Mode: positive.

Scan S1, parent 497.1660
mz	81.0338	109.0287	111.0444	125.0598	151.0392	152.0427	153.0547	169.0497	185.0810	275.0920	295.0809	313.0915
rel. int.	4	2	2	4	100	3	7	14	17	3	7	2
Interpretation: [M+H]+ of C23H28O12; a weak lead is COc1cc(C(=O)OCC2OC(Oc3cc(OC)c(OC)c(OC)c3)C(O)C(O)C2O)ccc1O or something close to it. Class: Tannins. Estimated probability 0.53. Elutes at 3.0 min.
Fragment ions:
  295.0809: C14H15O7+
  185.0810: C9H13O4+
  169.0497: C8H9O4+
  153.0547: C8H9O3+
  151.0392: C8H7O3+
  125.0598: C7H9O2+
Ranked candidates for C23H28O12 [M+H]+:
  COc1cc(C(=O)OCC2OC(Oc3cc(OC)c(OC)c(OC)c3)C(O)C(O)C2O)ccc1O 0.53
  not listed 0.47

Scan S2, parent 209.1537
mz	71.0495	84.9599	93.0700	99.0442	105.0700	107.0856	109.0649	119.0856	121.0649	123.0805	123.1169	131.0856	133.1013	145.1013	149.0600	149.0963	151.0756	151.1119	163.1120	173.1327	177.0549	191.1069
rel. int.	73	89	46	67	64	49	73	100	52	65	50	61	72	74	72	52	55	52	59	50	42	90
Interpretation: Likely formula C13H20O2 ([M+H]+, ion C13H21O2+). Estimated probability 0.75. Elutes at 2.9 min.
Fragment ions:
  173.1327: C13H17+ (loss of 2 H2O)
  163.1120: C11H15O+ (loss of C2H6O)
  151.1119: C10H15O+ (loss of C3H6O)
  151.0756: C9H11O2+ (loss of C4H10)
  149.0963: C10H13O+ (loss of C3H8O)
  145.1013: C11H13+ (loss of C2H8O2)
  131.0856: C10H11+ (loss of C3H10O2)
  123.1169: C9H15+ (loss of C4H6O2)
  121.0649: C8H9O+ (loss of C5H12O)
  119.0856: C9H11+ (loss of C4H10O2)
  109.0649: C7H9O+ (loss of C6H12O)
  107.0856: C8H11+ (loss of C5H10O2)
  105.0700: C8H9+ (loss of C5H12O2)
  99.0442: C5H7O2+ (loss of C8H14)
  93.0700: C7H9+ (loss of C6H12O2)
  71.0495: C4H7O+ (loss of C9H14O)
Ranked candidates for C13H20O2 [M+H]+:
  CC(=O)C=CC12OC1(C)CCCC2(C)C 0.04
  CC(=O)C=CC1C(C)=CC(O)CC1(C)C 0.04
  CC(=O)C=CC1C(C)=CCC(O)C1(C)C 0.04
  not listed 0.88

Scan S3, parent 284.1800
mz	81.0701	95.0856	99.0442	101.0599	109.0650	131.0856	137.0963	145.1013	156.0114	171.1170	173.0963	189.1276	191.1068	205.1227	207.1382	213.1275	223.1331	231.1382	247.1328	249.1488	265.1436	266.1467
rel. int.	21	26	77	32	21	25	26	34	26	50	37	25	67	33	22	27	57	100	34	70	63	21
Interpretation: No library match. Formula: undetermined. By mass alone: 109.0650 C7H9O+, 95.0856 C7H11+, 81.0701 C6H9+. Elutes at 3.0 min.

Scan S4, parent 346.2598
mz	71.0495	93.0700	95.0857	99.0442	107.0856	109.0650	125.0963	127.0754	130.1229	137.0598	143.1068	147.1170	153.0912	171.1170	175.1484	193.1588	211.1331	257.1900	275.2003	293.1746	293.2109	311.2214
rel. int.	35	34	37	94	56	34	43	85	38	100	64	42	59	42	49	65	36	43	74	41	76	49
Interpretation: Best ion formula, uncertain: C18H36NO5+. Estimated probability 0.88. Elutes at 2.9 min.
Fragment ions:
  311.2214: C18H31O4+ (loss of H2O + NH3)
  293.2109: C18H29O3+ (loss of 2 H2O + NH3)
  275.2003: C18H27O2+ (loss of H9NO3)
  257.1900: C18H25O+ (loss of H11NO4)
  175.1484: C13H19+ (loss of C5H17NO5)
  171.1170: C13H15+ (loss of C5H21NO5)
  153.0912: C9H13O2+ (loss of C9H23NO3)
  147.1170: C11H15+ (loss of C7H21NO5)
  143.1068: C8H15O2+
  137.0598: C8H9O2+
  127.0754: C7H11O2+
  109.0650: C7H9O+
  107.0856: C8H11+
  99.0442: C5H7O2+
  95.0857: C7H11+
  93.0700: C7H9+
  71.0495: C4H7O+

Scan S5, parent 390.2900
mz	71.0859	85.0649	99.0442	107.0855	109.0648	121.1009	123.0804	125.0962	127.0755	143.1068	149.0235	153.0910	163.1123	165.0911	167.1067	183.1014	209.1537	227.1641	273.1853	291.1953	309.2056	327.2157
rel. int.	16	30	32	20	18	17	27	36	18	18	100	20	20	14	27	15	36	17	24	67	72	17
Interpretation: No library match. Formula: undetermined. By mass alone: 163.1123 C11H15O+, 107.0855 C8H11+, 71.0859 C5H11+. Elutes at 2.9 min.

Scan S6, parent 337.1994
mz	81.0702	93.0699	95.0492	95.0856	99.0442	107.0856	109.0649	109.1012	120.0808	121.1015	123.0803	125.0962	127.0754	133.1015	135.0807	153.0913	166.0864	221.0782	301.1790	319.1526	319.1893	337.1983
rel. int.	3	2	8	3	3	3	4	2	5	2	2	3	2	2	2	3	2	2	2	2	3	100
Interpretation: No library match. Formula: undetermined. Neutral losses: H2O to 319.1893, 2 H2O to 301.1790. By mass alone: 135.0807 C9H11O+, 120.0808 C8H10N+, 109.1012 C8H13+, 107.0856 C8H11+, 95.0856 C7H11+, 93.0699 C7H9+, 81.0702 C6H9+. Often a marker: 120.0808 (phenylalanine immonium); isomers are possible. Elutes at 2.9 min.

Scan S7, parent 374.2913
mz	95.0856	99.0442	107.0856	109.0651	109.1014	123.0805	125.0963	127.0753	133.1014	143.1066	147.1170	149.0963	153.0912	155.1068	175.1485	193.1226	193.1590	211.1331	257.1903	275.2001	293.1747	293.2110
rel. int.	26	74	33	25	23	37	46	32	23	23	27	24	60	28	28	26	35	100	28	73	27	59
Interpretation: Best ion formula, uncertain: C20H40NO5+. The call may need more than this one scan. Estimated probability 0.50. Elutes at 3.0 min.
Fragment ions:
  293.2110: C18H29O3+ (loss of C2H11NO2)
  275.2001: C18H27O2+ (loss of C2H13NO3)
  257.1903: C18H25O+ (loss of C2H15NO4)
  193.1590: C13H21O+ (loss of C7H19NO4)
  193.1226: C12H17O2+ (loss of C8H23NO3)
  175.1485: C13H19+ (loss of C7H21NO5)
  155.1068: C9H15O2+
  153.0912: C9H13O2+
  149.0963: C10H13O+
  147.1170: C11H15+
  143.1066: C8H15O2+
  127.0753: C7H11O2+
  109.1014: C8H13+
  109.0651: C7H9O+
  107.0856: C8H11+
  99.0442: C5H7O2+
  95.0856: C7H11+

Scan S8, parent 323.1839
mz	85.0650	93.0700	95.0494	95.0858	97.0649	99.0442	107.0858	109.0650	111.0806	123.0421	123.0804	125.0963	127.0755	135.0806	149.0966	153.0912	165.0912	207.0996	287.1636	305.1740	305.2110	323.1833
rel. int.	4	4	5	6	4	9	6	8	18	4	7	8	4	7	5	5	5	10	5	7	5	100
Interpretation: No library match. Tentative formulas, best first: C16H28NaO5+ (96% of fragment height). Neutral losses: H2O to 305.1740, 2 H2O to 287.1636. By mass alone: 149.0966 C10H13O+, 107.0858 C8H11+, 95.0858 C7H11+, 95.0494 C6H7O+, 93.0700 C7H9+. Elutes at 3.0 min.

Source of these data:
Sample origin: Homo sapiens
Mass spectrometer: Q Exactive
Preparation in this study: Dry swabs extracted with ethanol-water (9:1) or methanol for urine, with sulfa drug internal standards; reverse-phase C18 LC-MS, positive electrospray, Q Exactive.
Sample metadata: method: C18 positive ESI, Q Exactive; extract: ethanol-water (9:1); clinical group: healthy; material: nasal cavity
Study: Amerindians UrbanizationGradient
